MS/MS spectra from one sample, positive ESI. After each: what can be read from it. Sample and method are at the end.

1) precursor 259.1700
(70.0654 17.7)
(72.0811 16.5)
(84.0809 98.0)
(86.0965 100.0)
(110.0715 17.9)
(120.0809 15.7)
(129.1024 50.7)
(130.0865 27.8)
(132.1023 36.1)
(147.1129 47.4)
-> Fragments with one fitting formula: 86.0965 C5H12N+, 84.0809 C5H10N+, 72.0811 C4H10N+, 70.0654 C4H8N+. Often a marker: 86.0965 (leucine or isoleucine immonium), 84.0809 (lysine or pipecolate immonium), 70.0654 (proline immonium); isomers are possible. RT 1.4 min.

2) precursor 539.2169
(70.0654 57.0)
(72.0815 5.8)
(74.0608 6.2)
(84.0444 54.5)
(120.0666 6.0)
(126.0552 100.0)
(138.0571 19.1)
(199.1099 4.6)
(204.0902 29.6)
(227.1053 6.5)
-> Fragments with one fitting formula: 126.0552 C6H8NO2+, 84.0444 C4H6NO+, 74.0608 C3H8NO+, 72.0815 C4H10N+, 70.0654 C4H8N+. Often a marker: 84.0444 (glutamate or glutamine fragment), 70.0654 (proline immonium); isomers are possible. RT 1.5 min.

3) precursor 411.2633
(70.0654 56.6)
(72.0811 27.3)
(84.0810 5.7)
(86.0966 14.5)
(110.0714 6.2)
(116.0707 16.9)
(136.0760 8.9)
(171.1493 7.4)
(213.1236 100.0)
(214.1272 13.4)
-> [M+H]+ of C20H34N4O5; probably CC(C)C(N)C(=O)NC(C(=O)N1CCCC1C(=O)N1CCCC1C(=O)O)C(C)C or a near isomer. Class: Polypeptides. RT 1.5 min.
Annotated peaks: 213.1236 C10H17N2O3+; 171.1493 C9H19N2O+; 136.0760 C8H10NO+; 116.0707 C5H10NO2+; 110.0714 C5H8N3+; 86.0966 C5H12N+; 84.0810 C5H10N+; 72.0811 C4H10N+; 70.0654 C4H8N+
Possible structures for C20H34N4O5 [M+H]+ (probability): CC(C)C(N)C(=O)NC(C(=O)N1CCCC1C(=O)N1CCCC1C(=O)O)C(C)C, p=0.73; other, p=0.27

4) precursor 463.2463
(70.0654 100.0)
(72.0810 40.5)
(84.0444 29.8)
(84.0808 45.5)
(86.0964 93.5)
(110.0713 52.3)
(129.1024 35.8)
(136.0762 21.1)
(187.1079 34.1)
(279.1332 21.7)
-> Fragments with one fitting formula: 136.0762 C8H10NO+, 129.1024 C6H13N2O+, 86.0964 C5H12N+, 84.0808 C5H10N+, 84.0444 C4H6NO+, 72.0810 C4H10N+, 70.0654 C4H8N+. Often a marker: 136.0762 (tyrosine immonium), 86.0964 (leucine or isoleucine immonium), 84.0808 (lysine or pipecolate immonium); isomers are possible. RT 1.9 min.

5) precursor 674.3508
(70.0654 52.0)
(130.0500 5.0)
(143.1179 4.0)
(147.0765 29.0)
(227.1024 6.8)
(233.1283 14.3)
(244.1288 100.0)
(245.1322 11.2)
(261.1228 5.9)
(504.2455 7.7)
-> [M+H]+ of C32H47N7O9; a weak lead is CC(N)C(=O)NC(C(=O)N1CCCC1C(=O)NC(Cc1ccc(O)cc1)C(=O)N1CCCC1C(=O)NC(CCC(N)=O)C(=O)O)C(C)C or something close to it. Class: Carboxylic acids and derivatives. RT 2.0 min.
Annotated peaks: 504.2455 C24H34N5O7+; 261.1228 C14H17N2O3+; 244.1288 C10H18N3O4+; 233.1283 C13H17N2O2+; 227.1024 C10H15N2O4+; 147.0765 C5H11N2O3+; 143.1179 C7H15N2O+; 130.0500 C5H8NO3+; 70.0654 C4H8N+
Possible structures for C32H47N7O9 [M+H]+ (probability): CC(N)C(=O)NC(C(=O)N1CCCC1C(=O)NC(Cc1ccc(O)cc1)C(=O)N1CCCC1C(=O)NC(CCC(N)=O)C(=O)O)C(C)C, p=0.56; other, p=0.44

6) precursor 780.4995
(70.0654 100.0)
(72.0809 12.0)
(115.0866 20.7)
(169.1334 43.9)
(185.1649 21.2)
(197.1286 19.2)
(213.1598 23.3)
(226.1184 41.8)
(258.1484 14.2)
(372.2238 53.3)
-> [M+H]+ of C37H65N9O9; a weak lead is CC(C)CC(NC(=O)C(N)C(C)C)C(=O)N1CCCC1C(=O)NC(C(=O)N1CCCC1C(=O)NC(CCC(N)=O)C(=O)NC(CCCCN)C(=O)O)C(C)C or something close to it. Class: Carboxylic acids and derivatives. RT 2.1 min.
Annotated peaks: 258.1484 C16H20NO2+; 226.1184 C10H16N3O3+; 213.1598 C11H21N2O2+; 197.1286 C10H17N2O2+; 185.1649 C10H21N2O+; 169.1334 C9H17N2O+; 115.0866 C5H11N2O+; 72.0809 C4H10N+; 70.0654 C4H8N+
Possible structures for C37H65N9O9 [M+H]+ (probability): CC(C)CC(NC(=O)C(N)C(C)C)C(=O)N1CCCC1C(=O)NC(C(=O)N1CCCC1C(=O)NC(CCC(N)=O)C(=O)NC(CCCCN)C(=O)O)C(C)C, p=0.14; other, p=0.86

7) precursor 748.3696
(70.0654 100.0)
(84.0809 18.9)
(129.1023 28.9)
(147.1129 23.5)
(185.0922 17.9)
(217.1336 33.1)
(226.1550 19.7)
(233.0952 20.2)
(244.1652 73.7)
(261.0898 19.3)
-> [M+H]+ of C35H53N7O9S; probably CSCCC(NC(=O)C(N)CCC(=O)O)C(=O)N1CCCC1C(=O)NC(Cc1ccccc1)C(=O)N1CCCC1C(=O)NC(CCCCN)C(=O)O or a near isomer. Class: Polypeptides. RT 2.3 min.
Annotated peaks: 244.1652 C11H22N3O3+; 226.1550 C11H20N3O2+; 217.1336 C13H17N2O+; 185.0922 C8H13N2O3+; 147.1129 C6H15N2O2+; 129.1023 C6H13N2O+; 84.0809 C5H10N+; 70.0654 C4H8N+
Possible structures for C35H53N7O9S [M+H]+ (probability): CSCCC(NC(=O)C(N)CCC(=O)O)C(=O)N1CCCC1C(=O)NC(Cc1ccccc1)C(=O)N1CCCC1C(=O)NC(CCCCN)C(=O)O, p=0.78; other, p=0.22

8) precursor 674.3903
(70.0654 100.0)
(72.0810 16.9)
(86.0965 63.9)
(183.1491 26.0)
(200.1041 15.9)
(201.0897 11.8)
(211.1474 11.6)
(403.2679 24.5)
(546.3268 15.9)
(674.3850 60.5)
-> Fragments with one fitting formula: 86.0965 C5H12N+, 72.0810 C4H10N+, 70.0654 C4H8N+. Often a marker: 86.0965 (leucine or isoleucine immonium), 70.0654 (proline immonium); isomers are possible. RT 2.3 min.

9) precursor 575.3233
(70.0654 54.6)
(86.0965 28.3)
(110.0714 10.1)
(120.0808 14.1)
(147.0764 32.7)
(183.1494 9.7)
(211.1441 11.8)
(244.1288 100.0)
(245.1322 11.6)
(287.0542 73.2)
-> Fragments with one fitting formula: 147.0764 C5H11N2O3+, 120.0808 C8H10N+, 86.0965 C5H12N+, 70.0654 C4H8N+. Often a marker: 86.0965 (leucine or isoleucine immonium), 70.0654 (proline immonium); isomers are possible. RT 2.5 min.

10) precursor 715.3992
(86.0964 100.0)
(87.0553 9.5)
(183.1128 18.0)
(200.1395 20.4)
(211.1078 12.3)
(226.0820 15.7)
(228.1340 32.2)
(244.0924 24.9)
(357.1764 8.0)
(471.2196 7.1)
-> Likely formula C31H54N8O11 ([M+H]+, ion C31H55N8O11+). RT 2.6 min.
Annotated peaks: 471.2196 C19H31N6O8+; 244.0924 C9H14N3O5+; 228.1340 C10H18N3O3+; 226.0820 C9H12N3O4+; 211.1078 C10H15N2O3+; 200.1395 C9H18N3O2+; 183.1128 C9H15N2O2+; 87.0553 C3H7N2O+; 86.0964 C5H12N+

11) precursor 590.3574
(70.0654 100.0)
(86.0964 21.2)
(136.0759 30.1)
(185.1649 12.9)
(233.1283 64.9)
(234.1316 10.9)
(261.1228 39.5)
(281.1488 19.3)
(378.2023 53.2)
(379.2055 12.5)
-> Likely formula C30H47N5O7 ([M+H]+, ion C30H48N5O7+). Class: Polypeptides. RT 2.7 min.
Annotated peaks: 378.2023 C19H28N3O5+; 281.1488 C14H21N2O4+; 261.1228 C14H17N2O3+; 233.1283 C13H17N2O2+; 185.1649 C10H21N2O+; 136.0759 C8H10NO+; 86.0964 C5H12N+; 70.0654 C4H8N+

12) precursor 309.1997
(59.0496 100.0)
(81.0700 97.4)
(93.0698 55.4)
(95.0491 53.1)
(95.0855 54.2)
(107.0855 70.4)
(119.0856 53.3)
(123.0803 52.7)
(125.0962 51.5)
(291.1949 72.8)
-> Fragments with one fitting formula: 119.0856 C9H11+, 107.0855 C8H11+, 95.0855 C7H11+, 93.0698 C7H9+, 81.0700 C6H9+, 59.0496 C3H7O+. RT 3.0 min.

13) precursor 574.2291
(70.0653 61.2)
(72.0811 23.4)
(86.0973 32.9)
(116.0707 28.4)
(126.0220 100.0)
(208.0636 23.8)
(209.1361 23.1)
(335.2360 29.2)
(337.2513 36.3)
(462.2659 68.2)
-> Fragments with one fitting formula: 116.0707 C5H10NO2+, 86.0973 C5H12N+, 72.0811 C4H10N+, 70.0653 C4H8N+. Often a marker: 86.0973 (leucine or isoleucine immonium), 70.0653 (proline immonium); isomers are possible. Ranked ion formulas (unconfirmed): C30H40NO6S2+ 0.13. RT 3.1 min.

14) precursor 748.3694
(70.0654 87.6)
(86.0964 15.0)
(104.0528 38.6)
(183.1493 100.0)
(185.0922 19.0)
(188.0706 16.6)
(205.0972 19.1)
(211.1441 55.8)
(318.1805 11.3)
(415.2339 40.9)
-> [M+H]+ of C35H53N7O9S; a weak lead is CSCCC(NC(=O)C(NC(=O)C(N)C(C)O)C(C)O)C(=O)N1CCCC1C(=O)NC(CC(C)C)C(=O)NC(Cc1c[nH]c2ccccc12)C(=O)O or something close to it. Class: Carboxylic acids and derivatives. RT 3.2 min.
Annotated peaks: 318.1805 C17H24N3O3+; 211.1441 C11H19N2O2+; 205.0972 C11H13N2O2+; 185.0922 C8H13N2O3+; 183.1493 C10H19N2O+; 104.0528 C4H10NS+; 86.0964 C5H12N+; 70.0654 C4H8N+
Possible structures for C35H53N7O9S [M+H]+ (probability): CSCCC(NC(=O)C(NC(=O)C(N)C(C)O)C(C)O)C(=O)N1CCCC1C(=O)NC(CC(C)C)C(=O)NC(Cc1c[nH]c2ccccc12)C(=O)O, p=0.33; other, p=0.67

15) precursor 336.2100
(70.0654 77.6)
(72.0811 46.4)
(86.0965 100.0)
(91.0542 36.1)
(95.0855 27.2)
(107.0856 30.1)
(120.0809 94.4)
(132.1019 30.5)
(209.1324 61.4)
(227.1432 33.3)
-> Fragments with one fitting formula: 120.0809 C8H10N+, 107.0856 C8H11+, 95.0855 C7H11+, 91.0542 C7H7+, 86.0965 C5H12N+, 72.0811 C4H10N+, 70.0654 C4H8N+. Often a marker: 120.0809 (phenylalanine immonium), 91.0542 (benzyl or tropylium), 86.0965 (leucine or isoleucine immonium); isomers are possible. Ranked ion formulas (unconfirmed): C19H31NO2P+ 0.13; C18H30N3OS+ 0.09. RT 3.3 min.

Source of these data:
Species: Mus musculus
MS platform: Q-Exactive
Preparation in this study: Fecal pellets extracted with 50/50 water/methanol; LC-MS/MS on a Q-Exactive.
Medium: high-fat diet
Setting: On counter
Material: feces
Time: collection 7
Dose: 6 weeks
Genotype: LDLR knockout
Treatment: room air control
Latitude and longitude as deposited: 32.84 N, 117.26 W
Cage: 8
Extract: 50/50 water/methanol
Project: Mouse Fecal Metabolites
